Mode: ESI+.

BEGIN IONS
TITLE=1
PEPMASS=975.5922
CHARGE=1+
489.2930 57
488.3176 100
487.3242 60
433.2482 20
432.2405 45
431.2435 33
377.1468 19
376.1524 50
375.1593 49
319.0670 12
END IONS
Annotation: Ion formula probably C58H87O8P2+. The selected precursor is its M+2 isotope peak. Confidence 0.60. Observed at 16.1 min.

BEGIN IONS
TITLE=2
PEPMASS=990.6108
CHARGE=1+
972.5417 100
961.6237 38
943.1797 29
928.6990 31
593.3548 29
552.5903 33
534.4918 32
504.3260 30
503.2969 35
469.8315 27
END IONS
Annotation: Ion formula probably C58H90NO8P2+. This ion alone may not settle the call. Much of the strong signal is not assigned to this ion. Observed at 16.2 min.

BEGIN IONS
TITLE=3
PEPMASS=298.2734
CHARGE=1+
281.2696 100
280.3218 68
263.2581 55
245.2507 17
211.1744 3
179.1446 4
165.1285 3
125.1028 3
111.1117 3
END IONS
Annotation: Ion formula C18H36NO2+; adduct and structure open. This scan alone may not settle the call. Observed at 16.4 min.

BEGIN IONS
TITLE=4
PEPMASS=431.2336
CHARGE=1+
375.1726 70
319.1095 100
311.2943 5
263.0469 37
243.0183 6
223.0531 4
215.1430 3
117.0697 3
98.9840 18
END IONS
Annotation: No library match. Tentative formulas, best first: C25H36O4P+ (score 0.31, explains 70%). Neutral losses: C4H8 to 375.1726. Observed at 16.4 min.

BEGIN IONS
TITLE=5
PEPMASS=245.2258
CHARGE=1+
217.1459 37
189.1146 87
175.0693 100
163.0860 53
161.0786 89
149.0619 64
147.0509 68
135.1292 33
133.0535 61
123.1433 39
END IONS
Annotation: Ion formula C18H29+; adduct and structure open. This scan alone may not settle the call. Much of the strong signal is not assigned to this ion. Observed at 16.6 min.

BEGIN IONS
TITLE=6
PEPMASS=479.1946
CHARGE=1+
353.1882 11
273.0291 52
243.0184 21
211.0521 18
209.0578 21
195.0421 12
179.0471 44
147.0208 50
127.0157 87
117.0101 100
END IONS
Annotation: C21H37O8P2+; most likely C21H36O8P2 as [M+H]+. No structure assigned. Confidence 0.80. Observed at 16.6 min.
Fragment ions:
m/z 127.0157 C2H8O4P+
m/z 147.0208 C5H8O3P+
m/z 179.0471 C6H12O4P+
m/z 195.0421 C6H12O5P+
m/z 209.0578 C7H14O5P+
m/z 211.0521 C10H12O3P+
m/z 243.0184 C6H13O6P2+
m/z 273.0291 C7H15O7P2+
m/z 353.1882 C19H30O4P+
Ranked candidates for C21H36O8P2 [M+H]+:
COP(=O)(OC)OCC1(CO)COP(Oc2ccc(C(C)(C)C)cc2C(C)(C)C)OC1 (in silico) (13%)
other (87%)

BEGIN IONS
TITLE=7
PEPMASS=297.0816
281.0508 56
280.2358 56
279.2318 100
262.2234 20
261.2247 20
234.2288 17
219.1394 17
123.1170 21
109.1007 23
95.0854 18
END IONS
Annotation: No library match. No formula scored well. By mass alone: 95.0854 C7H11+. Observed at 16.6 min.

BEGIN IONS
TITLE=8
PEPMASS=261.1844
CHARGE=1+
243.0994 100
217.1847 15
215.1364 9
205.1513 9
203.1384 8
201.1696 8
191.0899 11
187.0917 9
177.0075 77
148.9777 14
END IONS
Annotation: Ion formula probably C17H25O2+. This scan alone may not settle the call. Much of the strong signal is not assigned to this ion. Observed at 16.7 min.

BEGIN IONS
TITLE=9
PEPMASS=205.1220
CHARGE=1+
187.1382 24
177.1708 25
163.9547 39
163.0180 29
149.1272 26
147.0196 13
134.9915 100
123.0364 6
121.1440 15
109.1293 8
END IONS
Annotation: Ion formula C13H17O2+; adduct and structure open. This scan alone may not settle the call. Much of the strong signal is not assigned to this ion. Observed at 16.7 min.

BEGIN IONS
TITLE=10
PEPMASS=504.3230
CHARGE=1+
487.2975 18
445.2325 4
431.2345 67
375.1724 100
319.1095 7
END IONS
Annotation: Ion formula probably C29H47NO4P+. Confidence 0.59. Observed at 16.8 min.
Fragment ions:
m/z 319.1095 C17H20O4P+
m/z 375.1724 C21H28O4P+
m/z 431.2345 C25H36O4P+ (C4H11N lost)
m/z 487.2975 C29H44O4P+ (NH3 lost)
Ranked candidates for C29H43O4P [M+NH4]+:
CC(C)(C)c1cc2c(c(C(C)(C)C)c1)OP(=O)(O)Oc1c(cc(C(C)(C)C)cc1C(C)(C)C)C2 (47%)
other (53%)

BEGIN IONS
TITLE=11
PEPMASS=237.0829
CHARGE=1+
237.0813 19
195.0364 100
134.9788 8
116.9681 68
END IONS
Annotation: Probably not a sample metabolite as such: calcium adduct ion, CaC8H21O3S+. Confidence 0.93. Observed at 17.0 min.

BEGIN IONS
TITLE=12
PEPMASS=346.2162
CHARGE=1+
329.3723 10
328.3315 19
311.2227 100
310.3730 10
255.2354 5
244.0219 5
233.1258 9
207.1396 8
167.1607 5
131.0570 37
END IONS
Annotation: Ion formula probably C24H28NO+. This scan alone may not settle the call. Much of the strong signal is not assigned to this ion. Observed at 17.0 min.

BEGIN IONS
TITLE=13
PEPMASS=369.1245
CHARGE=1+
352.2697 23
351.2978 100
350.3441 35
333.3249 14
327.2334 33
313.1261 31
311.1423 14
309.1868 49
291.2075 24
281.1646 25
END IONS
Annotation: Ion formula C21H22O4P+; adduct and structure open. This scan alone may not settle the call. Observed at 17.1 min.

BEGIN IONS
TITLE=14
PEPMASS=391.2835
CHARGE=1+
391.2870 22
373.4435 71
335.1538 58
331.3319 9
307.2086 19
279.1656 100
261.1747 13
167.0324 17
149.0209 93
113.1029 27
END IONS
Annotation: C24H39O4+; most likely C24H38O4 as [M+H]+. No structure assigned. Much of the strong signal is not assigned to this ion. Observed at 17.2 min.

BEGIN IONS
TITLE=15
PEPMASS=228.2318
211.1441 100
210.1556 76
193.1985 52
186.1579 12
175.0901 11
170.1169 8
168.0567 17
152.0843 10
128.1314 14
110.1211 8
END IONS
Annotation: Ion formula probably C14H30NO+. This scan alone may not settle the call. Much of the strong signal is not assigned to this ion. Observed at 17.3 min.

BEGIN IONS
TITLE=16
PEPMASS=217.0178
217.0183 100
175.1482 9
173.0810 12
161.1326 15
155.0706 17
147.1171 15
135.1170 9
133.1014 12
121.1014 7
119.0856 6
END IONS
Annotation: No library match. No formula scored well. Observed at 17.3 min.

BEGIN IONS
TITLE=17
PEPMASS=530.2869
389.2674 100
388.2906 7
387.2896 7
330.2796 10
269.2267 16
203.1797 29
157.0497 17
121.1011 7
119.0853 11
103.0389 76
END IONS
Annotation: Ion formula C26H45NO8P+; adduct and structure open. Likely class: Glycerophospholipids. Confidence 0.98. Observed at 17.4 min.
Fragment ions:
m/z 103.0389 C4H7O3+
m/z 119.0853 C9H11+
m/z 121.1011 C9H13+
m/z 157.0497 C7H9O4+
m/z 203.1797 C15H23+
m/z 269.2267 C20H29+
m/z 330.2796 C22H36NO+
m/z 387.2896 C25H39O3+

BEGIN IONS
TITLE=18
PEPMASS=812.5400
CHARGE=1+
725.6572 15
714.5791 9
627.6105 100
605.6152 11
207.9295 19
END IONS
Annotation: Ion formula probably C44H79NO10P+. Likely class: Glycerophospholipids. This scan alone may not settle the call. Confidence 0.79. Observed at 17.5 min.
Fragment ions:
m/z 627.6105 C43H79O2+

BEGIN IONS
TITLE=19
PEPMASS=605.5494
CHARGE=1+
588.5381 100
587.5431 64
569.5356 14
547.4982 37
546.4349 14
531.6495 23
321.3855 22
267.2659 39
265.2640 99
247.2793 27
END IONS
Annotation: Ion formula probably C39H73O4+. Observed at 17.6 min.

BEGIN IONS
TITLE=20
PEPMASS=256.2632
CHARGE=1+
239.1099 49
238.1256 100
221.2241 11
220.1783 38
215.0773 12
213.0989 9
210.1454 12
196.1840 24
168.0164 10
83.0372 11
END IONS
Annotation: Ion formula probably C16H34NO+. This scan alone may not settle the call. Much of the strong signal is not assigned to this ion. Observed at 17.7 min.

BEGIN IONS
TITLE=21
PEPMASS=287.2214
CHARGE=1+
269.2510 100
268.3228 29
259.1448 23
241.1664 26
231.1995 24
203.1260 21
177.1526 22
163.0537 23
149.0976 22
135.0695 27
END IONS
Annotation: Ion formula C16H31O4+; adduct and structure open. This scan alone may not settle the call. Much of the strong signal is not assigned to this ion. Observed at 17.8 min.

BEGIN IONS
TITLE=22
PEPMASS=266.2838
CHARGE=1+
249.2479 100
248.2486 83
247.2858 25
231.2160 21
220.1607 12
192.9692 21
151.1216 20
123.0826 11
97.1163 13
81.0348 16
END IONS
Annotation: Ion formula probably C18H36N+. This scan alone may not settle the call. Much of the strong signal is not assigned to this ion. Observed at 17.9 min.

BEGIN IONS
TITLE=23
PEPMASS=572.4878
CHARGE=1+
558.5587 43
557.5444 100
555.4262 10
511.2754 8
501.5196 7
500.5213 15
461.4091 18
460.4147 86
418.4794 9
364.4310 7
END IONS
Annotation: Ion formula probably C33H66NO6+. This scan alone may not settle the call. Observed at 17.9 min.

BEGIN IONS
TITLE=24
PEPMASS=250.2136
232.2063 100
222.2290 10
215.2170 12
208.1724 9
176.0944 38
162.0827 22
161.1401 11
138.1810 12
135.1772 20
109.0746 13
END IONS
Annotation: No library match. No formula scored well. Observed at 18.0 min.

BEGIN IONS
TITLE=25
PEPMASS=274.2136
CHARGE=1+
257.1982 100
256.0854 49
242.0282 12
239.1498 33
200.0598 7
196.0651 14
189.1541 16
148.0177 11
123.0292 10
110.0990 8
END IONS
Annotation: Ion formula probably C16H29NNaO+. This ion alone may not settle the call. Much of the strong signal is not assigned to this ion. Observed at 18.0 min.

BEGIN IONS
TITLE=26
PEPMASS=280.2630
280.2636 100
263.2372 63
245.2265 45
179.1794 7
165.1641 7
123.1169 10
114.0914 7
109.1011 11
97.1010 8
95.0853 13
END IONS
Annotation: C18H34NO+; most likely C18H33NO as [M+H]+. No structure assigned. Likely class: Fatty Acyls. Confidence 0.87. Observed at 18.1 min.
Fragment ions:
m/z 95.0853 C7H11+
m/z 97.1010 C7H13+
m/z 109.1011 C8H13+
m/z 114.0914 C6H12NO+
m/z 123.1169 C9H15+
m/z 165.1641 C12H21+
m/z 179.1794 C13H23+
m/z 245.2265 C18H29+ (H2O + NH3 lost)
m/z 263.2372 C18H31O+ (NH3 lost)
m/z 280.2636 precursor

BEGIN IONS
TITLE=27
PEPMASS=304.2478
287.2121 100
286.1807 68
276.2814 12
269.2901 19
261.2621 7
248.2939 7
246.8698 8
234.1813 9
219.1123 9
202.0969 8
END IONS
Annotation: Ion formula probably C16H34NO4+. This scan alone may not settle the call. Much of the strong signal is not assigned to this ion. Observed at 18.1 min.

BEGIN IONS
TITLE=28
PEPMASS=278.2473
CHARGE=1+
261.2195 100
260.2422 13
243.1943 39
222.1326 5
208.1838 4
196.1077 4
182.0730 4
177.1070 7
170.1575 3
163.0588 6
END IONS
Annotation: Ion formula probably C18H32NO+. Observed at 18.2 min.

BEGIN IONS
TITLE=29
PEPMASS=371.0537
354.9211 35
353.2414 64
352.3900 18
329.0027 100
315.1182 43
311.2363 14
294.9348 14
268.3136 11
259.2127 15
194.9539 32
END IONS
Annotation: Likely metal adduct ion. This scan alone may not settle the call. Confidence 0.76. Observed at 18.2 min.

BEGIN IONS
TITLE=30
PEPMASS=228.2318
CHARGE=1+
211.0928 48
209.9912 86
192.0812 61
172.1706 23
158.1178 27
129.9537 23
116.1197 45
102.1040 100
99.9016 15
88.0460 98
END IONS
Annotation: Ion formula probably C14H30NO+. Much of the strong signal is not assigned to this ion. Observed at 18.3 min.

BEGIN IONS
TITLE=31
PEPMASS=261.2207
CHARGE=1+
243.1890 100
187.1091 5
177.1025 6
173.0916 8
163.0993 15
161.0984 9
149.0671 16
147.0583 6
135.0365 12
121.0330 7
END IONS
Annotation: Ion formula probably C18H29O+. This scan alone may not settle the call. Much of the strong signal is not assigned to this ion. Observed at 18.3 min.

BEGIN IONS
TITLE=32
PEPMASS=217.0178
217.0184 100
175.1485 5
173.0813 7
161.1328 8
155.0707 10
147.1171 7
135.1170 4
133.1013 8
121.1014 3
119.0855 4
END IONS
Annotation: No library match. No formula scored well. Observed at 18.4 min.

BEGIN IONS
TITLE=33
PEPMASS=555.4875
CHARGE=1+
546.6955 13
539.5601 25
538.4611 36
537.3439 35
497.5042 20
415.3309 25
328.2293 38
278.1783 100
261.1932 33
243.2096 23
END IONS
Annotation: Ion formula probably C36H63N2O2+. Observed at 18.4 min.

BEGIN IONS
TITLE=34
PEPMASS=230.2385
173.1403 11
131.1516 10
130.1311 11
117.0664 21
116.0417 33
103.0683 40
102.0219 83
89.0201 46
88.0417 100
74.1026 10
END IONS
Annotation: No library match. No formula scored well. Observed at 18.5 min.

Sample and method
Source: Homo sapiens
Acquired on: LTQ Orbitrap Velos
Preparation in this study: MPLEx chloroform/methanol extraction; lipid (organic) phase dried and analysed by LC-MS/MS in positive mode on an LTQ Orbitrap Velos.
This injection: treatment: MERS-CoV delta16 mutant infection; time: 12 hours; method: lipidomics, positive mode; material: Calu-3 2B4 cells
Dataset: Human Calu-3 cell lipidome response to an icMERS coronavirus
